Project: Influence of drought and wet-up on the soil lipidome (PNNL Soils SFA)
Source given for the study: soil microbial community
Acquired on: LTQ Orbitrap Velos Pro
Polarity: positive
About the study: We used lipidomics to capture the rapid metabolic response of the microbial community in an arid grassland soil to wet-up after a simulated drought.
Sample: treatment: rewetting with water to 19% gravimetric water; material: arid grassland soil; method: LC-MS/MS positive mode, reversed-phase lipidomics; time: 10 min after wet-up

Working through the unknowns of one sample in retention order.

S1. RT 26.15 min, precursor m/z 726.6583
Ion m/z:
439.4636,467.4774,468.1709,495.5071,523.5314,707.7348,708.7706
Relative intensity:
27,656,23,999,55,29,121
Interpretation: Composition C44H88NO6+; not identified further. This scan alone may not settle the call. Much of the strong signal is not assigned to this ion.

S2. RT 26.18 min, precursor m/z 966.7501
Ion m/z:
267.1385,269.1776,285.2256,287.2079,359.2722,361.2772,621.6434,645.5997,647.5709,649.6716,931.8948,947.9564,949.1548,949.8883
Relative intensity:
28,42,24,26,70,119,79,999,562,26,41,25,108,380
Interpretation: Best ion formula, uncertain: C63H100NO6+.
Peak formulas, by exact mass: 645.5997 = C39H81O6+ | 361.2772 = C26H35N+• | 359.2722 = C27H35+

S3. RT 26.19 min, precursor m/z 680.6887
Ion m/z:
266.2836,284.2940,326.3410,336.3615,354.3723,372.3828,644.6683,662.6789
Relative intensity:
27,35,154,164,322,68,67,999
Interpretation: Likely the lipid Cer 44:0;O2 (C44H89NO3, [M+H]+). Estimated probability 0.87.
Peak formulas, by exact mass: 662.6789 = C44H88NO2+ (H2O lost) | 644.6683 = C44H86NO+ (2 H2O lost) | 372.3828 = C23H50NO2+ | 354.3723 = C23H48NO+ | 336.3615 = C23H46N+ | 326.3410 = C21H44NO+

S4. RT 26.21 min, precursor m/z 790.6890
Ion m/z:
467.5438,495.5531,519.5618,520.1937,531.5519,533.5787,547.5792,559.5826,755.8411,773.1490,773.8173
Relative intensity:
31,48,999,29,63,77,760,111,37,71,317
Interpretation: Composition C49H92NO6+; not identified further. This scan alone may not settle the call.

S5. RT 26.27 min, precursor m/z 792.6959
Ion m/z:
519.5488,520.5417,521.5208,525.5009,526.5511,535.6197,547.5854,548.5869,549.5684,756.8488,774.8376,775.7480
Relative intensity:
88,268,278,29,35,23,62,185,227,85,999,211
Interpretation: Best ion formula, uncertain: C49H92NO6+. What was isolated is the M+2 isotope of that ion.

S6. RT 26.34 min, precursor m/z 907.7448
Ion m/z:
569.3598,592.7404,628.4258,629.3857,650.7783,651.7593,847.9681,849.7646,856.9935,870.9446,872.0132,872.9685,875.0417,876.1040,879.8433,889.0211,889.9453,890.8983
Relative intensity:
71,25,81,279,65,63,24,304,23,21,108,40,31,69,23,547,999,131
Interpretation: Best ion formula, uncertain: C57H99N2O6+. This ion alone may not settle the call. Much of the strong signal is not assigned to this ion.

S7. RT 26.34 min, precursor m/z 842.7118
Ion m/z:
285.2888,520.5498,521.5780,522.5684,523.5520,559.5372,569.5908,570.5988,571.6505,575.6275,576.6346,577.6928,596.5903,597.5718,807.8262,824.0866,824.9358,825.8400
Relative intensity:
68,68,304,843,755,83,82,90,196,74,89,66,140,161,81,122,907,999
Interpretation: Best ion formula, uncertain: C53H94NO6+. What was isolated is the M+2 isotope of that ion.

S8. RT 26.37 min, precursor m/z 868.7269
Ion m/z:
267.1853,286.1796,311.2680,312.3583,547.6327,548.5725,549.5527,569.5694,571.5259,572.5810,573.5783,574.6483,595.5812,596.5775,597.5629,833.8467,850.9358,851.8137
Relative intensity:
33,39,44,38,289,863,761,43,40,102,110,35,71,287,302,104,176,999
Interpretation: Best ion formula, uncertain: C55H96NO6+. What was isolated is the M+2 isotope of that ion.

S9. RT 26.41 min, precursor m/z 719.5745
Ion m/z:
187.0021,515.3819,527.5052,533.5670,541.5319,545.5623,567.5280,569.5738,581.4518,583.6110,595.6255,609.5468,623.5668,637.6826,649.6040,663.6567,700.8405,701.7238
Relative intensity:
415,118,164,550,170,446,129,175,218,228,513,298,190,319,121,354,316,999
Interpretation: Composition C51H75O2+; not identified further. This scan alone may not settle the call. Much of the strong signal is not assigned to this ion.

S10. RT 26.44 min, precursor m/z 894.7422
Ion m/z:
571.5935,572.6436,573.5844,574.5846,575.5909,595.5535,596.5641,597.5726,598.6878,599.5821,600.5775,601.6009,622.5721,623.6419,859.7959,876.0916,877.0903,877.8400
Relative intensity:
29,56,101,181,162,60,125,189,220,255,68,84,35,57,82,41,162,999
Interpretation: Best ion formula, uncertain: C57H98NO6+. What was isolated is the M+2 isotope of that ion.

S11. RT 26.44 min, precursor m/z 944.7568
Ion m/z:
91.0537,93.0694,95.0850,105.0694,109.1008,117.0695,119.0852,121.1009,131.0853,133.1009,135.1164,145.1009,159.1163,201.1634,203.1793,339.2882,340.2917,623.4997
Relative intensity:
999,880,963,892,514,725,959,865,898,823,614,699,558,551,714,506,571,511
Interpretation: Best ion formula, uncertain: C61H100NO6+.

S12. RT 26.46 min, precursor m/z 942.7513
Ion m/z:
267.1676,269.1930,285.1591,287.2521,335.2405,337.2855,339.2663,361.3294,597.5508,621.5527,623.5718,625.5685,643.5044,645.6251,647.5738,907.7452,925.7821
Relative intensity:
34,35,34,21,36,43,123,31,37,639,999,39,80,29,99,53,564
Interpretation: Best ion formula, uncertain: C61H100NO6+.

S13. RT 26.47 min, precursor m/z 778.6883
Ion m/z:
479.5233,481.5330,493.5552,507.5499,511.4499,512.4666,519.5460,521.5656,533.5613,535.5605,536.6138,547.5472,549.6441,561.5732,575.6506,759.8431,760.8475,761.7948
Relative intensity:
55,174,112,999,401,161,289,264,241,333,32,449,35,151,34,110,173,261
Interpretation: Composition C48H92NO6+; not identified further. This scan alone may not settle the call.

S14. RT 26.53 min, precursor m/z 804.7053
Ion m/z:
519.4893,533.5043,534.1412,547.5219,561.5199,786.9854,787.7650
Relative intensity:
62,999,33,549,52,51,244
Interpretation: Composition C50H94NO6+; not identified further. This scan alone may not settle the call.

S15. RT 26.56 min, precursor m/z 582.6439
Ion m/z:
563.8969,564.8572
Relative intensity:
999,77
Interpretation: Likely inorganic or metal-containing ion. This scan alone may not settle the call. Estimated probability 0.78.

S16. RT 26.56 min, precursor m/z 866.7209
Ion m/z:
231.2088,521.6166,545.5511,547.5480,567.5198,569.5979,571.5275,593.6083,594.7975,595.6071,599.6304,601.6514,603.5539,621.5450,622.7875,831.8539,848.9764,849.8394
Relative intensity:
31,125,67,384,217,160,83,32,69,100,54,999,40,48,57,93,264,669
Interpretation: Best ion formula, uncertain: C55H96NO6+.

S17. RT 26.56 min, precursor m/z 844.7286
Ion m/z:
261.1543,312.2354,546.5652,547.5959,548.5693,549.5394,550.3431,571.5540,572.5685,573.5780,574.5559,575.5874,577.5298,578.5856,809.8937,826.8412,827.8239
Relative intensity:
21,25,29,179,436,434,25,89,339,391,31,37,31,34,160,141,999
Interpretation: Best ion formula, uncertain: C53H96NO6+. What was isolated is the M+2 isotope of that ion.

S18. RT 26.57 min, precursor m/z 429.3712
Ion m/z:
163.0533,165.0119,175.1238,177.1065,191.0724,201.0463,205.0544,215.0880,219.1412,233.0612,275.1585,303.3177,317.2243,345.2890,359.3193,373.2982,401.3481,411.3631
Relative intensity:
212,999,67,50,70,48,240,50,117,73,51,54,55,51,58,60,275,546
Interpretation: Best ion formula, uncertain: C29H49O2+. Much of the strong signal is not assigned to this ion.

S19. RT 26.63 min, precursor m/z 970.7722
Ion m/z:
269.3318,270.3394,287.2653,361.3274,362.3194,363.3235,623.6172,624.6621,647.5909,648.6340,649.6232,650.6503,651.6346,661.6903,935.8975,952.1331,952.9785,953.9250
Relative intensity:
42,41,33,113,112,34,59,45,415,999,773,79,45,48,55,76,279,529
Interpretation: Best ion formula, uncertain: C63H102NO6+. What was isolated is the M+2 isotope of that ion.

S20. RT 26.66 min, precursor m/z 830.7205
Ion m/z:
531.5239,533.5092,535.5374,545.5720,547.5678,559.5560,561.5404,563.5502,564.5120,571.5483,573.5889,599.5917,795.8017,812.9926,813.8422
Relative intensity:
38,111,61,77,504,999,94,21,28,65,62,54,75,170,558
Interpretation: Best ion formula, uncertain: C52H96NO6+. This scan alone may not settle the call.

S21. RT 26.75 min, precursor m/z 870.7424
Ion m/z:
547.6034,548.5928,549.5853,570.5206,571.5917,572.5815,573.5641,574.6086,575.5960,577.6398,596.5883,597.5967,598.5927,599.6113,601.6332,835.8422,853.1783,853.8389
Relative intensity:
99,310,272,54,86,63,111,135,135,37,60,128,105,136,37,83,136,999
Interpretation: Best ion formula, uncertain: C55H98NO6+. What was isolated is the M+2 isotope of that ion.

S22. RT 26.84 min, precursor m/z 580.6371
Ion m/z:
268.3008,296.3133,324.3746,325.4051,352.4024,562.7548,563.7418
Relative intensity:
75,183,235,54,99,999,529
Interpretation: Likely inorganic or metal-containing ion. This scan alone may not settle the call. Estimated probability 0.78.

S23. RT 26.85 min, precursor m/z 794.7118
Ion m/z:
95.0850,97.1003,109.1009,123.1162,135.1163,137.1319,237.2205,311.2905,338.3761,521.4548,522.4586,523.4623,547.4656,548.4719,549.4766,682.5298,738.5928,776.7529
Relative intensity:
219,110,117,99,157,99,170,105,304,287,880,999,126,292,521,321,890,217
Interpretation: Composition C49H94NO6+; not identified further. What was isolated is the M+2 isotope of that ion.

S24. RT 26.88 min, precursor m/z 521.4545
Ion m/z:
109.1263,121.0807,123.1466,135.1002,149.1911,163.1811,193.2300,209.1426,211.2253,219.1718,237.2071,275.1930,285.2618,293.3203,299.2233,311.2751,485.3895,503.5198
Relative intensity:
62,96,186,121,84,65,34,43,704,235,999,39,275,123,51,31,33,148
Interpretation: Composition C33H61O4+; not identified further. This scan alone may not settle the call. Much of the strong signal is not assigned to this ion.

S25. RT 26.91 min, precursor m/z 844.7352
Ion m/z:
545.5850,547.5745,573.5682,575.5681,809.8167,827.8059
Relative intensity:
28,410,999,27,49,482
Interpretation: Best ion formula, uncertain: C53H98NO6+. This scan alone may not settle the call.
